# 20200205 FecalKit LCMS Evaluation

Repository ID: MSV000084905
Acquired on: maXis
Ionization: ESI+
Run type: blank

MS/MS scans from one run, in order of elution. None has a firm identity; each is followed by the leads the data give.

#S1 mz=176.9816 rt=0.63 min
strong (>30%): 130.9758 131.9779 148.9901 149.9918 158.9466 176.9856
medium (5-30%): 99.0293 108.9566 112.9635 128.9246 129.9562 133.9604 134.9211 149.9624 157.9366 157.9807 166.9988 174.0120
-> Reads as inorganic or metal-containing ion.

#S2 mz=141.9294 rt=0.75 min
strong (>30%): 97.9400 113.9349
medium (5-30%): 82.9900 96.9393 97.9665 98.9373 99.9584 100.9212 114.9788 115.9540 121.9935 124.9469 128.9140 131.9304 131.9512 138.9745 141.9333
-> Reads as inorganic or metal-containing ion.

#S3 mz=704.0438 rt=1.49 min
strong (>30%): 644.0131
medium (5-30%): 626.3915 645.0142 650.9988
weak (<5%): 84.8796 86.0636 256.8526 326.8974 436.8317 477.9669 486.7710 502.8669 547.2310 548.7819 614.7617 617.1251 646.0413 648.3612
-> Candidate ion formulas, none certain: C19H22ClF3N3O20+ (53% of fragment height). If right, neutral C19H21ClF3N3O20, [M+H]+. Assuming C19H22ClF3N3O20+: fragment formulas: 650.9988 C19H15ClF3N2O18+, 644.0131 C18H18ClF3NO19+. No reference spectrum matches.

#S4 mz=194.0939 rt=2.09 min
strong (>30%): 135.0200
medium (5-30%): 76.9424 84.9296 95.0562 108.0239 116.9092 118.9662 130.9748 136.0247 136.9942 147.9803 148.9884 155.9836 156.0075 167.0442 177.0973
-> Losses from the precursor: C3H9N to 135.0200. No confident formula. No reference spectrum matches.

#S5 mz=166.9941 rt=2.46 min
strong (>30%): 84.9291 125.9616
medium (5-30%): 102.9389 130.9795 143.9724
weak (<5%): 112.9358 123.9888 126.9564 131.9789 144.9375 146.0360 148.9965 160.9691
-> Reads as inorganic or metal-containing ion.

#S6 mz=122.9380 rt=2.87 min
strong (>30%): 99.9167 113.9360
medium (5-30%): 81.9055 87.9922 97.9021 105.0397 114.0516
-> Reads as inorganic or metal-containing ion.

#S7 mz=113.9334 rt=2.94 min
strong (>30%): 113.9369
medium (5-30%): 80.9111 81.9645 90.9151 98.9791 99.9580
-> Reads as inorganic or metal-containing ion.

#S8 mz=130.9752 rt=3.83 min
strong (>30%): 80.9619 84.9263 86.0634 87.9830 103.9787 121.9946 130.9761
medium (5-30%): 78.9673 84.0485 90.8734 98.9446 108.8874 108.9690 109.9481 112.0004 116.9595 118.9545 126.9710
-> Reads as inorganic or metal-containing ion.

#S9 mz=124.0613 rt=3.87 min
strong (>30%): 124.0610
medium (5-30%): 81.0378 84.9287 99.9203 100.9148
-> Ion formula probably C3H10NO4+.

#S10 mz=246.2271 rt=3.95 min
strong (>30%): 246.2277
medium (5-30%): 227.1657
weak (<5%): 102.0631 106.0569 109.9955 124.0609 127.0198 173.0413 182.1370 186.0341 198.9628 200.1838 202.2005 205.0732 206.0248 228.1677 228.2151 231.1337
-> Losses from the precursor: H2O to 228.2151, C2H6O to 200.1838. No confident formula. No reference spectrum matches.

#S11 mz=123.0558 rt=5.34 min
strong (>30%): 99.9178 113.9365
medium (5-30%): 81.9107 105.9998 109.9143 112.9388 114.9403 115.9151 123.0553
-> Ion formula probably C6H7N2O+.

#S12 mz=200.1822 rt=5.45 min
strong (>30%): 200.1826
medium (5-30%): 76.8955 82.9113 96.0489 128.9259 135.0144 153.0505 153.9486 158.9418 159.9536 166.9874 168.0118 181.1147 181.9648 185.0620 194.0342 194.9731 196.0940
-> No confident formula. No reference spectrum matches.

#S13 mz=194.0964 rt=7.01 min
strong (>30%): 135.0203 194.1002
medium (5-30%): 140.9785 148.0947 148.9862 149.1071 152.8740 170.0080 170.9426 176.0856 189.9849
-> Losses from the precursor: H2O to 176.0856. No confident formula. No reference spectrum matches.

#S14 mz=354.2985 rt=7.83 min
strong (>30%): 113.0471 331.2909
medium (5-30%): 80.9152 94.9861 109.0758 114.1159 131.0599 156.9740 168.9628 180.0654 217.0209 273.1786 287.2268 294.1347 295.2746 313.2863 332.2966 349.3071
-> No confident formula. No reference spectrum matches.

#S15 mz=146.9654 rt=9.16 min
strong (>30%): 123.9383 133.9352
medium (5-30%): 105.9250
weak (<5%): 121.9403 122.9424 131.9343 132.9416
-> Reads as inorganic or metal-containing ion.

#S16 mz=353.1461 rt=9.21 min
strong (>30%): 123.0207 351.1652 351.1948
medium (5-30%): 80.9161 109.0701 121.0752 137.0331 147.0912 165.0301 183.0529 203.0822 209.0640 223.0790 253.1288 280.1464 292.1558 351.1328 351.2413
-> No confident formula. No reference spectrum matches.

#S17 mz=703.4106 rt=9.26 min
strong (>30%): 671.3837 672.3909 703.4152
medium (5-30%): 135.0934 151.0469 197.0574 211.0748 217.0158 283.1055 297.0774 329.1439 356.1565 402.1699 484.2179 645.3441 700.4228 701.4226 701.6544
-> Losses from the precursor: CH4O to 671.3837. Candidate ion formulas, none certain: C40H55N4O7+ (76% of fragment height). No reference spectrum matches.
